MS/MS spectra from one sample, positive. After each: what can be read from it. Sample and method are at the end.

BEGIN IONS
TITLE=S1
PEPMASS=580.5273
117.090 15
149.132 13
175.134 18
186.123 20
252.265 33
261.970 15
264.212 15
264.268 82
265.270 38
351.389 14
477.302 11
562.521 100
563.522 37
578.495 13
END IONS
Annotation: Composition C36H70NO4+; not identified further. Elutes at 8.9 min.
Annotated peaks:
- m/z 117.090 C6H13O2+
- m/z 149.132 C11H17+
- m/z 175.134 C12H17N+•
- m/z 252.265 C17H34N+
- m/z 264.268 C18H34N+

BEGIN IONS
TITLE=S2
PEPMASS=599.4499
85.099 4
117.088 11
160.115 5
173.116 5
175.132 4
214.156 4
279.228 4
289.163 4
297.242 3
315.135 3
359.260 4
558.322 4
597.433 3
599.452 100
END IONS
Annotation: Ion formula probably C34H63O8+. A better scan would help confirm this. Elutes at 8.6 min.

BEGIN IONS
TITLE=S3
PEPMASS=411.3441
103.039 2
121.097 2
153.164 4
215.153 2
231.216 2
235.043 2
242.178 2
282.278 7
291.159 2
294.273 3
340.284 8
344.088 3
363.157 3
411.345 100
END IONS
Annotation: Ion formula probably C25H47O4+. A better scan would help confirm this. Elutes at 8.3 min.

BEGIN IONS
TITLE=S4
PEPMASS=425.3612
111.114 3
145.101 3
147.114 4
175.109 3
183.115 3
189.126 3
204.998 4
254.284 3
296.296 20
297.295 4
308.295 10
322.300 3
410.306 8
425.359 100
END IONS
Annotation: Ion formula probably C26H49O4+. A better scan would help confirm this. Elutes at 8.6 min.

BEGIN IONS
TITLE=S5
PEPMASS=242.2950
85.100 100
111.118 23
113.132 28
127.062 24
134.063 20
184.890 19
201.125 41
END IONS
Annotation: Unassigned. Elutes at 8.4 min.

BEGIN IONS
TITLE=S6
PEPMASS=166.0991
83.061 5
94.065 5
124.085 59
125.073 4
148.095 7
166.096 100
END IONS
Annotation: Likely formula C8H11N3O ([M+H]+, ion C8H12N3O+). Elutes at 8.3 min.
Annotated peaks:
- m/z 83.061 C4H7N2+ (C4H5NO lost)
- m/z 94.065 C6H8N+ (C2H4N2O lost)
- m/z 124.085 C6H10N3+ (C2H2O lost)
- m/z 166.096 C8H12N3O+ precursor

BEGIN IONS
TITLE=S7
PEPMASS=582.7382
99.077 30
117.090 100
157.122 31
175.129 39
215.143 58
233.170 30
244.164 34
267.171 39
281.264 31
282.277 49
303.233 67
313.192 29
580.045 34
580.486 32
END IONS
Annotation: Small ions: 157.122 C9H17O2+. Elutes at 8.9 min.

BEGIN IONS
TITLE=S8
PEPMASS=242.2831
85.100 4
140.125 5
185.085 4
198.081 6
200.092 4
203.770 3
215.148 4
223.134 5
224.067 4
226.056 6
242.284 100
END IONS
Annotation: Ion formula probably C16H36N+. Elutes at 8.5 min.

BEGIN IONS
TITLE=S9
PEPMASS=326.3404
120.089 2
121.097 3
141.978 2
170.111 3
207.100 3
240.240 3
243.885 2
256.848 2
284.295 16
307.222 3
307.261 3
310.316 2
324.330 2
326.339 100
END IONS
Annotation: Ion formula probably C21H44NO+. Elutes at 8.5 min.

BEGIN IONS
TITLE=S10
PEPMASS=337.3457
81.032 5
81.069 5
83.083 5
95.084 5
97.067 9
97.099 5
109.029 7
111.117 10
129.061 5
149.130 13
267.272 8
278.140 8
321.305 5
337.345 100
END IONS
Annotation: Ion formula probably C23H45O+. A better scan would help confirm this. Elutes at 8.7 min.

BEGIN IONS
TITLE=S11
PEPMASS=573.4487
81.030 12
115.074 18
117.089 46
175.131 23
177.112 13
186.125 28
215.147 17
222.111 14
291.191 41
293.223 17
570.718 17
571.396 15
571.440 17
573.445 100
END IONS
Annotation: Ion formula probably C36H61O5+. Elutes at 8.9 min.

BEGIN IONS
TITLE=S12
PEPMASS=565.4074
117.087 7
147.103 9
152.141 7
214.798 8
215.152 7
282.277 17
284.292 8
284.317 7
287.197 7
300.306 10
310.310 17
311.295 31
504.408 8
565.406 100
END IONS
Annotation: No confident match or formula. Elutes at 8.5 min.

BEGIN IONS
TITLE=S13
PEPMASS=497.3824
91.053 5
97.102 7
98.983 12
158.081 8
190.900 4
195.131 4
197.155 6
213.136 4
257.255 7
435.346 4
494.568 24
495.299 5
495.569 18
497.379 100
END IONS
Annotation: Small ions: 158.081 C7H12NO3+. Elutes at 8.6 min.

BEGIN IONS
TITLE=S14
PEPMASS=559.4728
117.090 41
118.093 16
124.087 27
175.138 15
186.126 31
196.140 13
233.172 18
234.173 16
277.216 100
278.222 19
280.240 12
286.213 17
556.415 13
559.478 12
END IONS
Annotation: Ion formula probably C36H63O4+. A better scan would help confirm this. Elutes at 8.8 min.

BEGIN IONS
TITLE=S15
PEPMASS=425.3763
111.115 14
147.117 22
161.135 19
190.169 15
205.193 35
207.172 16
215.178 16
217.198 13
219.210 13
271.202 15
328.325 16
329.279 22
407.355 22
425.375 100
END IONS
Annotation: Ion formula probably C30H49O+. Elutes at 8.2 min.

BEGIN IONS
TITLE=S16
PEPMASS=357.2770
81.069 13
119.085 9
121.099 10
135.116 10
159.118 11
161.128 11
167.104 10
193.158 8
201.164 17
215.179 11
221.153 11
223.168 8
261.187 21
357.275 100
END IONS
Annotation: Ion formula probably C24H37O2+. Elutes at 8.6 min.

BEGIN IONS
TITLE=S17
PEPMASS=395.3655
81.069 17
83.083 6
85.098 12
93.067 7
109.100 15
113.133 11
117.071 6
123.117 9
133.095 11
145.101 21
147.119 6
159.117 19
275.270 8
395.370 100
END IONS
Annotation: Candidate ion formulas, none certain: C29H47+ (46% of fragment height). Assuming C29H47+: main product ions: 275.270 C20H35+, 159.117 C12H15+, 145.101 C11H13+, 123.117 C9H15+, 109.100 C8H13+, 81.069 C6H9+. Elutes at 8.4 min.

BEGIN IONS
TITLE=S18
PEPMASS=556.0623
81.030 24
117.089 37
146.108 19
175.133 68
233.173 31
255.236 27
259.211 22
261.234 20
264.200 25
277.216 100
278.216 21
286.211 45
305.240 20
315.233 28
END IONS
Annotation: No annotation. Elutes at 8.7 min.

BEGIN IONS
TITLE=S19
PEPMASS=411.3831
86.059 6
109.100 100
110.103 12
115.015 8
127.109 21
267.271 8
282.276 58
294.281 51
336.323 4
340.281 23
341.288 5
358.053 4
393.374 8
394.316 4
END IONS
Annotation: Ion formula probably C26H51O3+. A better scan would help confirm this. Some main peaks are unassigned, so the spectrum may be mixed. Elutes at 8.4 min.

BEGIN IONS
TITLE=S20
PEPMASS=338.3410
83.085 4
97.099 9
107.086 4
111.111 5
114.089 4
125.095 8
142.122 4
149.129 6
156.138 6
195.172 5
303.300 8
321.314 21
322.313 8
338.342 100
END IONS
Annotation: Likely the lipid FA 22:1 amide (C22H43NO, [M+H]+). Elutes at 8.4 min.

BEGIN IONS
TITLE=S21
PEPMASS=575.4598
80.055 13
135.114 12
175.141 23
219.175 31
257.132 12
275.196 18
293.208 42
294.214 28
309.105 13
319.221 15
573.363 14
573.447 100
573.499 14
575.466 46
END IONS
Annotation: Unassigned. Elutes at 8.9 min.

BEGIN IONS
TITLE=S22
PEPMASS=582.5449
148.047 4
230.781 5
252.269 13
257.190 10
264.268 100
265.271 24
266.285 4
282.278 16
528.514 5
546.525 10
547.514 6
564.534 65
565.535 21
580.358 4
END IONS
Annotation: A weak lead: Cer 36:1;O3, C36H71NO4, [M+H]+. A better scan would help confirm this. Elutes at 8.8 min.
Annotated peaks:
- m/z 257.190 C18H25O+
- m/z 264.268 C18H34N+
- m/z 282.278 C18H36NO+
- m/z 564.534 C36H70NO3+ (H2O lost)

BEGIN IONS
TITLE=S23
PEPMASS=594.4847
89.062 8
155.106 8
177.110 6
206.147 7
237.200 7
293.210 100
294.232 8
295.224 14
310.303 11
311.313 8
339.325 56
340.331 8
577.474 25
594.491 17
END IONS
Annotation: Small ions: 155.106 C9H15O2+. Elutes at 8.6 min.

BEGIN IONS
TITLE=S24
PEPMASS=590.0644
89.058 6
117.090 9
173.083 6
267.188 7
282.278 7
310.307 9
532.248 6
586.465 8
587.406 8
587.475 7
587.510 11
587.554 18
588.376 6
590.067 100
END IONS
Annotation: Reads as inorganic or metal-containing ion. A better scan would help confirm this. Elutes at 9.0 min.

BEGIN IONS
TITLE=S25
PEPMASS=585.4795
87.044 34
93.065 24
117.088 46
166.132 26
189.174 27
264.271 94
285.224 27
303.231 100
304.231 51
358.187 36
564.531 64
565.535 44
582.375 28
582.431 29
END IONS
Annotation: Small ions: 87.044 C4H7O2+. Elutes at 8.9 min.

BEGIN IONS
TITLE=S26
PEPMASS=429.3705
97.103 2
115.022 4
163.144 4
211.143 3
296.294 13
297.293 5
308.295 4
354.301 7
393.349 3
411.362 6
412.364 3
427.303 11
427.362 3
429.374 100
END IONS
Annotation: Precursor loses 2 H2O to 393.349. Elutes at 8.6 min.

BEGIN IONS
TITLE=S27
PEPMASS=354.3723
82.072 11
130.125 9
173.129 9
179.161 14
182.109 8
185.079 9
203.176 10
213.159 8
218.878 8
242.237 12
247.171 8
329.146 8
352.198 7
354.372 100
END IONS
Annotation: Ion formula probably C23H48NO+. A better scan would help confirm this. Elutes at 8.7 min.

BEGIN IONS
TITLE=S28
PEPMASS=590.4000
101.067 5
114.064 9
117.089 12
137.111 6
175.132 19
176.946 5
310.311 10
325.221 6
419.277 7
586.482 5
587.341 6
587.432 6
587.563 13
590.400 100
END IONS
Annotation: Ion formula probably C32H57NNaO7+. This ion alone may not settle the call. Elutes at 9.0 min.

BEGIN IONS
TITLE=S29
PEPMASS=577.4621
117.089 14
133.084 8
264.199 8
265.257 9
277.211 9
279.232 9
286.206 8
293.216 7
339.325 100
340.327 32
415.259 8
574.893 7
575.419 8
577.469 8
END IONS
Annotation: Ion formula probably C32H65O8+. A better scan would help confirm this. Elutes at 8.7 min.
Annotated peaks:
- m/z 279.232 C18H31O2+
- m/z 339.325 C22H43O2+
- m/z 577.469 C32H65O8+ precursor
Candidates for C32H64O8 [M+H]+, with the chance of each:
- CCCCCCCCCCCCCCCCCC(=O)OCCCCOCCOCCOCCOCCOCCO 0.10
- CCCCCCCCC=CCCCCCCCCOCCOCCOCCOCCOCCOCCOCCO 0.03
- something else 0.87

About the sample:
Species: Homo sapiens
Mass spectrometer: maXis
Study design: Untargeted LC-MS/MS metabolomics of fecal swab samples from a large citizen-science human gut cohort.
Clinical group: unhealthy (not otherwise specified)
Material: feces
Extract: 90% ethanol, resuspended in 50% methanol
Data set: AmericanGut3K dataset
Keywords: Fecal
